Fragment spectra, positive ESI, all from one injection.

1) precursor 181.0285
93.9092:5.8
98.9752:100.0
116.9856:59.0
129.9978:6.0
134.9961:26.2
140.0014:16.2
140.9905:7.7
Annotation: Probably not a sample metabolite as such: calcium adduct ion, CaC6H9N2O2+. (p = 0.89). Retention time: 2 s.

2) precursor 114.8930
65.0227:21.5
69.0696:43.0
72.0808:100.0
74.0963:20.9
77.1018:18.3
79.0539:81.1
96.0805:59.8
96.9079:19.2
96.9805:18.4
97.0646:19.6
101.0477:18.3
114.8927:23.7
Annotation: Unassigned. Retention time: 17 s.

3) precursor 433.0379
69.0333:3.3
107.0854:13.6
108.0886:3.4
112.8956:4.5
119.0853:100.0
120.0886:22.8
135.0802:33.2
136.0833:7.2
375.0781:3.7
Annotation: By mass alone: 135.0802 C9H11O+, 119.0853 C9H11+, 107.0854 C8H11+. Formula candidates: C23H13O7S+, score 0.69. The first would be C23H12O7S as [M+H]+. Retention time: 31 s.

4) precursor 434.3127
107.0854:7.4 "C8H11+"
108.0885:8.4
112.8956:35.6
113.0596:32.0 "C6H9O2+"
114.8928:13.1
119.0853:100.0 "C9H11+"
120.0886:57.6
121.0917:17.8
135.0801:21.1 "C9H11O+"
136.0835:26.0
244.7853:6.1
296.8186:7.7
376.2581:10.3 "C21H34N3O3+ (C2H6N2 lost)"
434.3103:48.7 "C23H40N5O3+ (precursor)"
Annotation: Best ion formula, uncertain: C23H40N5O3+. This ion alone may not settle the call. (p = 0.67). Retention time: 33 s.

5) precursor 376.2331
69.0332:6.1 "C4H5O+"
91.0541:37.2 "C7H7+"
107.0488:7.1 "C7H7O+"
112.8955:11.0
113.0596:100.0 "C6H9O2+"
129.0541:4.9 "C6H9O3+"
147.0648:13.1 "C6H11O4+"
209.1281:15.9
218.1278:6.7
219.1121:4.2
275.1746:12.9
292.2013:10.7
293.1843:13.4
302.1854:27.5
Annotation: Best ion formula, uncertain: C18H34NO7+. (p = 0.65). Retention time: 33 s.
Structure candidates for C18H30O7 [M+NH4]+, most likely first: C=CC(=O)OCC(C)OCC(C)OCC(C)OCC(C)OC(=O)C=C: 35%; C=CC(=O)OC(C)COC(C)COCC(C)OCC(C)OC(=O)C=C (in silico): 3%; not listed: 62%

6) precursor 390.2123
55.9399:3.0
112.8954:11.7
113.0595:100.0 "C6H9O2+"
180.2157:3.1
341.3137:3.3
Annotation: Best ion formula, uncertain: C18H32NO8+. (p = 0.70). Retention time: 33 s.

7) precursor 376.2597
69.0334:12.7 "C4H5O+"
85.0281:5.7 "C4H5O2+"
91.0541:56.7 "C7H7+"
105.0329:7.3 "C7H5O+"
107.0487:12.0 "C7H7O+"
112.8956:21.0
113.0595:51.5 "C6H9O2+"
129.0544:6.2 "C6H9O3+"
147.0651:22.6
209.1277:9.2 "C11H17N2O2+"
229.9764:5.2
293.1852:6.8 "C16H25N2O3+ (C5H9N lost)"
302.1852:19.7 "C17H24N3O2+ (C4H10O lost)"
376.2582:100.0 "C21H34N3O3+ (precursor)"
Annotation: Best ion formula, uncertain: C21H34N3O3+. (p = 0.51). Retention time: 35 s.

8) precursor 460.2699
102.0910:11.3 "C5H12NO+"
107.0853:6.4 "C8H11+"
107.1157:5.0
112.8955:11.0
114.8927:5.3
119.0853:100.0 "C9H11+"
135.0800:32.2 "C9H11O+"
178.8740:4.8
281.1377:8.3 "C15H21O5+"
349.3609:5.6
363.1660:5.4
415.2106:17.5 "C24H31O6+ (C2H7N lost)"
431.0493:4.7
Annotation: Best ion formula, uncertain: C26H38NO6+. This scan alone may not settle the call. (p = 0.87). Retention time: 35 s.

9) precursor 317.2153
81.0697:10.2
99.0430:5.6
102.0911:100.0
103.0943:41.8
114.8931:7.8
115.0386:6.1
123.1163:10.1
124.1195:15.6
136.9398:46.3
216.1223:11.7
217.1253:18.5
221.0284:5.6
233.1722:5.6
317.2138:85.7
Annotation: C16H30NO5+; most likely C16H29NO5 as [M+H]+. No structure assigned. The selected precursor is its M+1 isotope peak. (p = 0.84). Retention time: 37 s.

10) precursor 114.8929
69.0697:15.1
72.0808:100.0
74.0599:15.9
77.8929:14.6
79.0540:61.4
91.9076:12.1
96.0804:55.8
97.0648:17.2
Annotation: No confident match or formula. Retention time: 44 s.

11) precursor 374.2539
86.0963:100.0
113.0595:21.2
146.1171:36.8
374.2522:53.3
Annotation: Formula candidates: C19H36NO6+, score 0.84. Under C19H36NO6+: fragment formulas: 146.1171 C7H16NO2+, 113.0595 C6H9O2+, 86.0963 C5H12N+. Retention time: 44 s.

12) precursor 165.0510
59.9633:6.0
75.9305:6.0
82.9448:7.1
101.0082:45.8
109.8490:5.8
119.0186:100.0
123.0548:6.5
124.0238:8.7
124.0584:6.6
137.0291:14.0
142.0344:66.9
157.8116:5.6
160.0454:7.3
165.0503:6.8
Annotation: Probably not a sample metabolite as such: magnesium adduct ion, MgC6H9N2O2+. (p = 0.68). Retention time: 49 s.

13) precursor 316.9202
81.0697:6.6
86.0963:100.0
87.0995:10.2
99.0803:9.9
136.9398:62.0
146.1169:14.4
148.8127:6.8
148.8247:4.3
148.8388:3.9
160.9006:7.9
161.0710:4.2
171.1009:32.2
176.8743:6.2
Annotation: Likely inorganic or metal-containing ion. This scan alone may not settle the call. (p = 0.78). Retention time: 51 s.

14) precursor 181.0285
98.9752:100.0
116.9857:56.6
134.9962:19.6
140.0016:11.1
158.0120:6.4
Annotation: Probably not a sample metabolite as such: calcium adduct ion, CaC6H9N2O2+. (p = 0.89). Retention time: 61 s.

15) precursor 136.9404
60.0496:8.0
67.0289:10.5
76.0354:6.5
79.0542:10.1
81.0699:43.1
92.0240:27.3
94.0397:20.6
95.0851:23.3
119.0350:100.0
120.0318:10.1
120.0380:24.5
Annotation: No confident match or formula. Retention time: 64 s.

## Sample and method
Acquired on: Thermo Fusion
This injection: method: positive ion mode; material: metabolite standards; run type: standard
Dataset: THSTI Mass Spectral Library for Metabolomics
Keywords: metabolomics, standards
Accession: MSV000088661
